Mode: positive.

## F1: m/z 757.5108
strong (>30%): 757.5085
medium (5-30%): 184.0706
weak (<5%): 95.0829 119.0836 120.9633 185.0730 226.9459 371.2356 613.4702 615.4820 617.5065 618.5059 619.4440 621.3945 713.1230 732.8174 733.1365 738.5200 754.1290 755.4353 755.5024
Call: Best ion formula, uncertain: C40H74N2O9P+. A better scan would help confirm this. tR 9.4 min.

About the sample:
Species: Mus musculus
Instrument: impact
Preparation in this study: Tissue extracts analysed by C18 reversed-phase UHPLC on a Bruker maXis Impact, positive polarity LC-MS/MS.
Run details: method: C18 RP-UHPLC positive maXis Impact; material: vagina
Keywords: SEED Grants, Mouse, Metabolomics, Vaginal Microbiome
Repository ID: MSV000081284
